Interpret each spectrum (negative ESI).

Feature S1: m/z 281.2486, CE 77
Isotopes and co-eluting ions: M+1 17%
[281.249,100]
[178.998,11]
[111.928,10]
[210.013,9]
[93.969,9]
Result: Ion formula C18H33O2-; adduct and structure open. Elutes at 6.6 min.

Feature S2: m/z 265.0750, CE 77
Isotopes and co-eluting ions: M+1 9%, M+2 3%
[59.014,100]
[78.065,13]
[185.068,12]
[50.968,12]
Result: Likely formula C10H18O6S ([M-H]-, ion C10H17O6S-). A better scan would help confirm this. Confidence 0.73. Elutes at 6.7 min.
Peak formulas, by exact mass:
  59.014 C2H3O2-

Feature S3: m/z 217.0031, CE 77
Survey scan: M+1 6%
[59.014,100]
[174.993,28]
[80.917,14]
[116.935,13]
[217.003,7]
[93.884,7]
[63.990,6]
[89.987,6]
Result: Best ion formula, uncertain: C4H9O8S-. Another ion of the same compound would help confirm this. Confidence 0.64. Elutes at 6.7 min.
Peak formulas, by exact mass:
  59.014 C2H3O2-
  174.993 C2H7O7S-
  217.003 precursor

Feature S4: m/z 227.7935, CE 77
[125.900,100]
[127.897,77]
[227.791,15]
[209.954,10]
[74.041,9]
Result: Reads as inorganic or metal-containing ion. Confidence 0.65. Elutes at 6.7 min.

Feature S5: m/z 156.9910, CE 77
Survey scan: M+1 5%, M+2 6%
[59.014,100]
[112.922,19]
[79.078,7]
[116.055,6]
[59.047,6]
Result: Mass differences fit H3PO4 to 59.014. No confident formula. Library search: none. Elutes at 6.7 min.

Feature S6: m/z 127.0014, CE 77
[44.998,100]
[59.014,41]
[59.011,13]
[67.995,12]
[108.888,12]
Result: Probably not a sample metabolite as such: salt cluster ion, C3H4O4Na-. Confidence 0.96. Elutes at 6.7 min.

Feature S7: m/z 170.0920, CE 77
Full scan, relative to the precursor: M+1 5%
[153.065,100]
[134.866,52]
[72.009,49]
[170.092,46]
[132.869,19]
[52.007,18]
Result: Mass differences fit NH3 to 153.065. No confident formula. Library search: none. Elutes at 6.7 min.

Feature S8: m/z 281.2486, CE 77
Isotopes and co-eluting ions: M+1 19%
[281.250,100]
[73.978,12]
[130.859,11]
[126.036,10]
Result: Ion formula C18H33O2-; adduct and structure open. Elutes at 6.7 min.

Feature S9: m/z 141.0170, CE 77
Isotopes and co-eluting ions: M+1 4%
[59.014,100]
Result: Best ion formula, uncertain: C4H6NaO4-. Another ion of the same compound would help confirm this. Confidence 0.80. Elutes at 6.7 min.
Peak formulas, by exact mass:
  59.014 C2H3O2-

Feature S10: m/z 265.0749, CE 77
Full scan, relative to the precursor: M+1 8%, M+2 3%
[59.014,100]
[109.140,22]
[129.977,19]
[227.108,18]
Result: Likely formula C10H18O6S ([M-H]-, ion C10H17O6S-). A better scan would help confirm this. Confidence 0.73. Elutes at 6.7 min.
Peak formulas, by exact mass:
  59.014 C2H3O2-

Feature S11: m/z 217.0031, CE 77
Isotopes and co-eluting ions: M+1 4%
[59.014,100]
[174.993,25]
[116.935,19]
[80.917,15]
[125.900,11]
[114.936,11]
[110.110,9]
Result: Best ion formula, uncertain: C4H9O8S-. Another ion of the same compound would help confirm this. Confidence 0.72. Elutes at 6.7 min.
Peak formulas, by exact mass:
  59.014 C2H3O2-

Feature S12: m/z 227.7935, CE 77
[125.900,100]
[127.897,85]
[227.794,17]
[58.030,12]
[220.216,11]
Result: Reads as inorganic or metal-containing ion. Confidence 0.80. Elutes at 6.7 min.

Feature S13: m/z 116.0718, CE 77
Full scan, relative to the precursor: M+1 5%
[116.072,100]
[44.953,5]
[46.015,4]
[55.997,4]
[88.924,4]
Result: Ion formula C5H10NO2-; adduct and structure open. Elutes at 6.7 min.

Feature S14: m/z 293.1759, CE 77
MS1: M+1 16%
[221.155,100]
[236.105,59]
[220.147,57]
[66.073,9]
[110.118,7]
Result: Formula candidates: C17H25O4- 0.90. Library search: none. Elutes at 6.7 min.

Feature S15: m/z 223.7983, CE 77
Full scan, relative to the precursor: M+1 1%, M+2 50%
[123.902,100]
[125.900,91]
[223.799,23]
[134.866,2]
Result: Reads as inorganic or metal-containing ion. A better scan would help confirm this. Confidence 0.78. Elutes at 6.7 min.

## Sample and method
Mass spectrometer: Thermo Orbitrap Exploris 240
Run type: pooled QC
This injection: material: Bacterial cells
Title: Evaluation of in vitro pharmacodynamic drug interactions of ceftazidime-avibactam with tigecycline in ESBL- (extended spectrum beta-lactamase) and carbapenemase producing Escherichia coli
